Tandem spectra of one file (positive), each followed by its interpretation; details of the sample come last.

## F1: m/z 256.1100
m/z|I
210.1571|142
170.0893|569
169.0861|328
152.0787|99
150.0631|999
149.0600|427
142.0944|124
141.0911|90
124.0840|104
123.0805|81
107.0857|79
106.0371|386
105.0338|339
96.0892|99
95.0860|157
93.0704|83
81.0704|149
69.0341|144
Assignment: Fragments with one fitting formula: 107.0857 C8H11+, 95.0860 C7H11+, 93.0704 C7H9+, 81.0704 C6H9+, 69.0341 C4H5O+. No confident formula. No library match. Observed at 3.8 min.

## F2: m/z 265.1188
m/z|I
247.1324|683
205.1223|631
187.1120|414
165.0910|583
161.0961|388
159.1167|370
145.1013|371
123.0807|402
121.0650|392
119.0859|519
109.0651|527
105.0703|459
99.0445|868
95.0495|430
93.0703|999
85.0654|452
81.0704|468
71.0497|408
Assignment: [M+H]+ of C13H16N2O4, probably Phenylacetylglutamine, NC(=O)CCC(NC(=O)Cc1ccccc1)C(=O)O. A better scan would help confirm this. (p = 0.73). Observed at 3.8 min.
Chance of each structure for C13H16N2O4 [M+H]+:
- Phenylacetylglutamine, NC(=O)CCC(NC(=O)Cc1ccccc1)C(=O)O, p=0.73
- (2-phenylacetyl) (2S)-2,5-diamino-5-oxopentanoate, NC(=O)CCC(N)C(=O)OC(=O)Cc1ccccc1, p=0.03
- NC(=O)CCC(NC(=O)C=CC1C=CC=C1)C(=O)O (in silico), p=0.03
- none of these, p=0.21
Peaks:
- 71.0497 C4H7O+
- 81.0704 C6H9+
- 85.0654 C5H9O+
- 93.0703 C7H9+ (*Cc1ccccc1)
- 95.0495 C6H7O+
- 99.0445 C5H7O2+
- 105.0703 C8H9+
- 109.0651 C7H9O+
- 119.0859 C9H11+
- 121.0650 C8H9O+ (*C(=O)Cc1ccccc1)
- 123.0807 C8H11O+
- 145.1013 C11H13+
- 159.1167 C12H15+
- 161.0961 C11H13O+
- 165.0910 C10H13O2+

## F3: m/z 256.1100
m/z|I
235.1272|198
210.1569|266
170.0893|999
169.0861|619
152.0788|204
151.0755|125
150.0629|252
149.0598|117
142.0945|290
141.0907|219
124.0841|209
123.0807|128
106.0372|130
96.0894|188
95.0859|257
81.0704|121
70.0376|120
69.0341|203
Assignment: Fragments with one fitting formula: 95.0859 C7H11+, 81.0704 C6H9+, 69.0341 C4H5O+. No confident formula. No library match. Observed at 3.8 min.

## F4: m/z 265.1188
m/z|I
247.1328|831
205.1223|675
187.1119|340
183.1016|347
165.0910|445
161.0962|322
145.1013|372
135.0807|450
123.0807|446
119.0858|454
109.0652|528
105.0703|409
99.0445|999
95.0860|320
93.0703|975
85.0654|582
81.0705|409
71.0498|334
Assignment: [M+H]+ of C13H16N2O4, probably Phenylacetylglutamine, NC(=O)CCC(NC(=O)Cc1ccccc1)C(=O)O. Class: Carboxylic acids and derivatives. A better scan would help confirm this. (p = 0.73). Observed at 3.8 min.
Chance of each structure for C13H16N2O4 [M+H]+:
- Phenylacetylglutamine, NC(=O)CCC(NC(=O)Cc1ccccc1)C(=O)O, p=0.73
- (2-phenylacetyl) (2S)-2,5-diamino-5-oxopentanoate, NC(=O)CCC(N)C(=O)OC(=O)Cc1ccccc1, p=0.03
- NC(=O)CCC(NC(=O)C=CC1C=CC=C1)C(=O)O (in silico), p=0.03
- none of these, p=0.21
Peaks:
- 71.0498 C4H7O+
- 81.0705 C6H9+
- 85.0654 C5H9O+
- 93.0703 C7H9+ (*Cc1ccccc1)
- 95.0860 C7H11+
- 99.0445 C5H7O2+
- 105.0703 C8H9+
- 109.0652 C7H9O+
- 119.0858 C9H11+
- 123.0807 C8H11O+
- 135.0807 C9H11O+
- 145.1013 C11H13+
- 161.0962 C11H13O+
- 165.0910 C10H13O2+
- 183.1016 C10H15O3+ (loss of C3H2N2O)

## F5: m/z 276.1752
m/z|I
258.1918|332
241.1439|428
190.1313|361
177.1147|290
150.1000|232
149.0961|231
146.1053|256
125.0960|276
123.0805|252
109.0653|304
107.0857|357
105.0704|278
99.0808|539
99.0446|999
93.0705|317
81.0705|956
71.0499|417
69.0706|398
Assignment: Best ion formula, uncertain: C20H22N+. A better scan would help confirm this. Observed at 3.8 min.

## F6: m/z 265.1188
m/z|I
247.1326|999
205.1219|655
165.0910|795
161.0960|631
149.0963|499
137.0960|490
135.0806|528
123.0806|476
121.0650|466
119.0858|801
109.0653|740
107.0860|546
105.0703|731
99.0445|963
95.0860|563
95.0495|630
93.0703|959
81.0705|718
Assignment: The ion is C13H17N2O4+. Class: Carboxylic acids and derivatives. A better scan would help confirm this. (p = 0.98). Observed at 3.8 min.
Peaks:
- 81.0705 C6H9+
- 93.0703 C7H9+
- 95.0495 C6H7O+
- 95.0860 C7H11+
- 99.0445 C5H7O2+
- 105.0703 C8H9+
- 107.0860 C8H11+
- 109.0653 C7H9O+
- 119.0858 C9H11+
- 121.0650 C8H9O+
- 123.0806 C8H11O+
- 135.0806 C9H11O+
- 137.0960 C9H13O+
- 149.0963 C10H13O+
- 161.0960 C11H13O+
- 165.0910 C10H13O2+

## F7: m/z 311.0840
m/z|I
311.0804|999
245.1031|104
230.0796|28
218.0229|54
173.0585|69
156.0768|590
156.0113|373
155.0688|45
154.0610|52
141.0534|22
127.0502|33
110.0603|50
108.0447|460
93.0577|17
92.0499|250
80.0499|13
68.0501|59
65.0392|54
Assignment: [M+H]+ of C12H14N4O4S, probably Sulfadimethoxine, COc1cc(NS(=O)(=O)c2ccc(N)cc2)nc(OC)n1. (p = 0.79). Observed at 3.8 min.
Chance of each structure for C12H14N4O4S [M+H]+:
- Sulfadimethoxine, COc1cc(NS(=O)(=O)c2ccc(N)cc2)nc(OC)n1, p=0.79
- sulphamoprine, COc1cc(OC)nc(NS(=O)(=O)c2ccc(N)cc2)n1, p=0.09
- Sulfadoxine, COc1ncnc(NS(=O)(=O)c2ccc(N)cc2)c1OC, p=0.05
- none of these, p=0.07
Peaks:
- 65.0392 C5H5+
- 68.0501 C4H6N+
- 92.0499 C6H6N+ (*c1ccc(N)cc1)
- 108.0447 C6H6NO+
- 110.0603 C6H8NO+
- 127.0502 C5H7N2O2+
- 154.0610 C6H8N3O2+ (*Nc1cc(OC)nc(OC)n1)
- 156.0113 C6H6NO2S+ (*S(=O)(=O)c1ccc(N)cc1)
- 156.0768 C6H10N3O2+ (*Nc1cc(OC)nc(OC)n1)
- 173.0585 C9H7N3O+•
- 218.0229 C6H8N3O4S+ (*S(=O)(=O)Nc1cc(OC)nc(OC)n1)
- 245.1031 C12H13N4O2+ (loss of H2O2S)
- 311.0804 precursor

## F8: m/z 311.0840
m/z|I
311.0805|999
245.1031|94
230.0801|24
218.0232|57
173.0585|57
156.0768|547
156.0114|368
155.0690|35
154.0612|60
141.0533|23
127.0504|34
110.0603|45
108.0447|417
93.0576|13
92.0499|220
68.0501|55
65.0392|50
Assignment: [M+H]+ of C12H14N4O4S, probably Sulfadimethoxine, COc1cc(NS(=O)(=O)c2ccc(N)cc2)nc(OC)n1. (p = 0.79). Observed at 3.8 min.
Chance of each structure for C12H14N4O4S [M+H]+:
- Sulfadimethoxine, COc1cc(NS(=O)(=O)c2ccc(N)cc2)nc(OC)n1, p=0.79
- sulphamoprine, COc1cc(OC)nc(NS(=O)(=O)c2ccc(N)cc2)n1, p=0.09
- Sulfadoxine, COc1ncnc(NS(=O)(=O)c2ccc(N)cc2)c1OC, p=0.05
- none of these, p=0.07
Peaks:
- 65.0392 C5H5+
- 68.0501 C4H6N+
- 92.0499 C6H6N+ (*c1ccc(N)cc1)
- 108.0447 C6H6NO+
- 110.0603 C6H8NO+
- 127.0504 C5H7N2O2+
- 154.0612 C6H8N3O2+ (*Nc1cc(OC)nc(OC)n1)
- 156.0114 C6H6NO2S+ (*S(=O)(=O)c1ccc(N)cc1)
- 156.0768 C6H10N3O2+ (*Nc1cc(OC)nc(OC)n1)
- 173.0585 C9H7N3O+•
- 218.0232 C6H8N3O4S+ (*S(=O)(=O)Nc1cc(OC)nc(OC)n1)
- 245.1031 C12H13N4O2+ (loss of H2O2S)
- 311.0805 precursor

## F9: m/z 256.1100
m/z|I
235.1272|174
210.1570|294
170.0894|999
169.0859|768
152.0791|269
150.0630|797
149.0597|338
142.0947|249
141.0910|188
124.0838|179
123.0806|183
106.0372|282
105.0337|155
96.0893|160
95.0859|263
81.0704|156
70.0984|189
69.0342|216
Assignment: Fragments with one fitting formula: 95.0859 C7H11+, 81.0704 C6H9+, 69.0342 C4H5O+. No confident formula. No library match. Observed at 3.8 min.

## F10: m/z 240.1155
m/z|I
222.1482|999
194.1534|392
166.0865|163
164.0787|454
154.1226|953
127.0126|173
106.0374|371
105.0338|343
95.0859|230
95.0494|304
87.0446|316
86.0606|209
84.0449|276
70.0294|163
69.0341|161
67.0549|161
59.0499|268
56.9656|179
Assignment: Fragments with one fitting formula: 95.0859 C7H11+, 86.0606 C4H8NO+, 84.0449 C4H6NO+, 70.0294 C3H4NO+, 69.0341 C4H5O+, 67.0549 C5H7+, 59.0499 C3H7O+. No confident formula. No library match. Observed at 3.8 min.

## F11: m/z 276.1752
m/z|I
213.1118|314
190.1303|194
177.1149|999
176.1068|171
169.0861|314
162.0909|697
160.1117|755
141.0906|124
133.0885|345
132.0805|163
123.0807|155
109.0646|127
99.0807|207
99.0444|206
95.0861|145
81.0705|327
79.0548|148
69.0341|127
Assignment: Best ion formula, uncertain: C20H22N+. A better scan would help confirm this. Observed at 3.8 min.

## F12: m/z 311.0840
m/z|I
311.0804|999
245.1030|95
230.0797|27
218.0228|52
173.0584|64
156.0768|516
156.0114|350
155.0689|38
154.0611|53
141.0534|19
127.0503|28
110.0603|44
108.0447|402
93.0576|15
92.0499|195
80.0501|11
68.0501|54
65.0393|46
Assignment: [M+H]+ of C12H14N4O4S; probably Sulfadimethoxine, COc1cc(NS(=O)(=O)c2ccc(N)cc2)nc(OC)n1 or a near isomer. (p = 0.78). Observed at 3.8 min.
Chance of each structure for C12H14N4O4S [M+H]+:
- Sulfadimethoxine, COc1cc(NS(=O)(=O)c2ccc(N)cc2)nc(OC)n1, p=0.37
- Sulfadoxine, COc1ncnc(NS(=O)(=O)c2ccc(N)cc2)c1OC, p=0.11
- sulphamoprine, COc1cc(OC)nc(NS(=O)(=O)c2ccc(N)cc2)n1, p=0.04
- none of these, p=0.48
Peaks:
- 65.0393 C5H5+
- 68.0501 C4H6N+
- 92.0499 C6H6N+
- 108.0447 C6H6NO+
- 110.0603 C6H8NO+
- 127.0503 C5H7N2O2+
- 154.0611 C6H8N3O2+
- 156.0114 C6H6NO2S+
- 156.0768 C6H10N3O2+
- 173.0584 C9H7N3O+•
- 218.0228 C6H8N3O4S+ (loss of C6H7N)
- 245.1030 C12H13N4O2+ (loss of H2O2S)
- 311.0804 precursor

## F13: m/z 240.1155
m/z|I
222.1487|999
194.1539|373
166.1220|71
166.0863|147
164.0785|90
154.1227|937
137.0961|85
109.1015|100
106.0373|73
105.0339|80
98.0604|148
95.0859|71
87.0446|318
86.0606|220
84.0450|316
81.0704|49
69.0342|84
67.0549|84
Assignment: Fragments with one fitting formula: 109.1015 C8H13+, 95.0859 C7H11+, 86.0606 C4H8NO+, 84.0450 C4H6NO+, 69.0342 C4H5O+, 67.0549 C5H7+. No confident formula. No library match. Observed at 3.8 min.

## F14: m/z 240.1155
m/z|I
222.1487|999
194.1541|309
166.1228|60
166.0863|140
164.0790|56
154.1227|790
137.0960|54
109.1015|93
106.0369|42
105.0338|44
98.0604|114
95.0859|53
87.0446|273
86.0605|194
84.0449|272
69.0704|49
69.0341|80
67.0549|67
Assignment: Fragments with one fitting formula: 109.1015 C8H13+, 95.0859 C7H11+, 86.0605 C4H8NO+, 84.0449 C4H6NO+, 69.0341 C4H5O+, 67.0549 C5H7+. No confident formula. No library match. Observed at 3.8 min.

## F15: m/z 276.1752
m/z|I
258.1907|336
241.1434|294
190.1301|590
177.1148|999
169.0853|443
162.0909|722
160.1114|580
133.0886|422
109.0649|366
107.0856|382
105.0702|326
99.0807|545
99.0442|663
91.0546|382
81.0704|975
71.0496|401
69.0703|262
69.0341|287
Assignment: Best ion formula, uncertain: C20H22N+. A better scan would help confirm this. Observed at 3.8 min.

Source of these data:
Source given for the study: chemicals
Acquired on: Q Exactive Plus
Dose: 10 uM
Material: phenylacetyl L-glutamine
Time: 45 min
Setting: Floor surface
Study: Swabbing Project Massive Documents data
Repository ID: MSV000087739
